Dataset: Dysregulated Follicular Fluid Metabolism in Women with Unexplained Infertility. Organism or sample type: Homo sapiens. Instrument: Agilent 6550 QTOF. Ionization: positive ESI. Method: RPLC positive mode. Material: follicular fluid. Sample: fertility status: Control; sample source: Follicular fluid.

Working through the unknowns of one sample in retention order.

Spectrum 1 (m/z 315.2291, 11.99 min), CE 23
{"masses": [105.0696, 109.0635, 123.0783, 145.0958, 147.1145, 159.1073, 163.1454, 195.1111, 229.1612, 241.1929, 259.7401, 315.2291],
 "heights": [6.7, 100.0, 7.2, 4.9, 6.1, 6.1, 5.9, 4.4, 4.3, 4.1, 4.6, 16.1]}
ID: [M+H]+ of C21H30O2; best candidate, uncertain: progesterone, CC(=O)C1CCC2C3CCC4=CC(=O)CCC4(C)C3CCC12C. Class: Steroids and steroid derivatives. Confidence 0.56.
Candidates for C21H30O2 [M+H]+, with the chance of each: progesterone, CC(=O)C1CCC2C3CCC4=CC(=O)CCC4(C)C3CCC12C, p=56%; C=C1CCC(O)CC1=CC=C1CCCC2(C)C(C(C)=O)CCC12, p=8%; CC(=O)C1CCC2C1CCC1(C)C2CCC2=CC(=O)CCC21C, p=7%; CC(C)C12CCC3C(CCC4=CC(=O)CCC43C)C1CCC2=O, p=4%; other, p=25%
Peak formulas, by exact mass: 315.2291 C21H31O2+ (precursor); 241.1929 C18H25+ loss of C3H6O2; 163.1454 C12H19+ loss of C9H12O2; 147.1145 C11H15+ loss of C10H16O2; 123.0783 C8H11O+ loss of C13H20O; 109.0635 C7H9O+; 105.0696 C8H9+

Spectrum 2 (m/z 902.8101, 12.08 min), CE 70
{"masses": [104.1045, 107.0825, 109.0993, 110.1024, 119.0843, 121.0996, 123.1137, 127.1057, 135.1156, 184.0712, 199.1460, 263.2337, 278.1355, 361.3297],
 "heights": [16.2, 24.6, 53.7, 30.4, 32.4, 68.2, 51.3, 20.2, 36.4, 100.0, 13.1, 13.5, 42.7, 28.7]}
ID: Fragments with one fitting formula: 135.1156 C10H15+, 121.0996 C9H13+, 119.0843 C9H11+, 109.0993 C8H13+.

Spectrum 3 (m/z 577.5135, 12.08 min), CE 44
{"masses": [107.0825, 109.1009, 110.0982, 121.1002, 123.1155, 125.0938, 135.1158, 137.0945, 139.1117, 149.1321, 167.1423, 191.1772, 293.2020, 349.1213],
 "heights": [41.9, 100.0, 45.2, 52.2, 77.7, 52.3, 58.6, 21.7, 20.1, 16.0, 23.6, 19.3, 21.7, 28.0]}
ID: Ion formula probably C37H69O4+. Confidence 0.81.
Peak formulas, by exact mass: 191.1772 C14H23+; 137.0945 C9H13O+; 135.1158 C10H15+; 125.0938 C8H13O+; 123.1155 C9H15+; 121.1002 C9H13+; 109.1009 C8H13+

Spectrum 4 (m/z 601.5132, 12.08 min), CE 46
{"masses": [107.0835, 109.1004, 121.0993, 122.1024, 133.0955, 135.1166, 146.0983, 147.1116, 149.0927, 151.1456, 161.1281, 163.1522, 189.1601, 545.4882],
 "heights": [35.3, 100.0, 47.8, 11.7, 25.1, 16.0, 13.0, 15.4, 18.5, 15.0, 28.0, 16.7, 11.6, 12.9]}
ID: Ion formula probably C39H69O4+. Confidence 0.83.
Peak formulas, by exact mass: 545.4882 C36H65O3+ loss of C3H4O; 151.1456 C11H19+; 121.0993 C9H13+; 109.1004 C8H13+; 107.0835 C8H11+

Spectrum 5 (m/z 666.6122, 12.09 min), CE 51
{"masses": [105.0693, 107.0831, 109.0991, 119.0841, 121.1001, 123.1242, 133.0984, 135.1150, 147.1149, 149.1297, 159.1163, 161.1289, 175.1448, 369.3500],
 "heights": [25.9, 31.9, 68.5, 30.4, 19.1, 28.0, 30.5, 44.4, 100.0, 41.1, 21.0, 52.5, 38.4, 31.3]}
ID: Ion formula probably C45H80NO2+. A better scan would help confirm this.

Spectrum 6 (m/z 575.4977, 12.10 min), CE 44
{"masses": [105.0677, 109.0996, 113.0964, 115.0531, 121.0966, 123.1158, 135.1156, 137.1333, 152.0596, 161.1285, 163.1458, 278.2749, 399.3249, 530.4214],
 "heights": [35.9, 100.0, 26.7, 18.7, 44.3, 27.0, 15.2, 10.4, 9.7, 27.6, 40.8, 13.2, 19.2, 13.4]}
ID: Ion formula probably C37H67O4+. Confidence 0.61.
Peak formulas, by exact mass: 163.1458 C12H19+; 135.1156 C10H15+; 123.1158 C9H15+; 115.0531 C9H7+; 109.0996 C8H13+; 105.0677 C8H9+

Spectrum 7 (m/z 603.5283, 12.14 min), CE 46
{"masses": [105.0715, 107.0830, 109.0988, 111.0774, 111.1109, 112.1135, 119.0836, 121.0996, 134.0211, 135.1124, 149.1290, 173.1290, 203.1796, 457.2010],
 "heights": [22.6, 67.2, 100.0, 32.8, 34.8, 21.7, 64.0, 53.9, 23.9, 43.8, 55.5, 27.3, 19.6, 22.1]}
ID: Ion formula probably C39H71O4+. A better scan would help confirm this. Some main peaks are unassigned, so the spectrum may be mixed.

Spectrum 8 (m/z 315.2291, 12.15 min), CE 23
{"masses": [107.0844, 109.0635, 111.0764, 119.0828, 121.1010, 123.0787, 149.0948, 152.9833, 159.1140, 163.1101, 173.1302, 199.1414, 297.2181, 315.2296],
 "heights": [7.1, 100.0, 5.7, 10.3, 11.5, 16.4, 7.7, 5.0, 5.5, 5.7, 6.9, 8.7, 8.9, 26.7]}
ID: [M+H]+ of C21H30O2; best candidate, uncertain: progesterone, CC(=O)C1CCC2C3CCC4=CC(=O)CCC4(C)C3CCC12C. Class: Steroids and steroid derivatives. Confidence 0.55.
Candidates for C21H30O2 [M+H]+, with the chance of each: progesterone, CC(=O)C1CCC2C3CCC4=CC(=O)CCC4(C)C3CCC12C, p=55%; C=C1CCC(O)CC1=CC=C1CCCC2(C)C(C(C)=O)CCC12, p=8%; CC(=O)C1CCC2C1CCC1(C)C2CCC2=CC(=O)CCC21C, p=7%; CC(C)C12CCC3C(CCC4=CC(=O)CCC43C)C1CCC2=O, p=4%; other, p=26%
Peak formulas, by exact mass: 315.2296 C21H31O2+ (precursor); 297.2181 C21H29O+ loss of H2O; 173.1302 C13H17+ loss of C8H14O2; 163.1101 C11H15O+ loss of C10H16O; 159.1140 C12H15+ loss of C9H16O2; 149.0948 C10H13O+ loss of C11H18O; 123.0787 C8H11O+ loss of C13H20O; 109.0635 C7H9O+; 107.0844 C8H11+
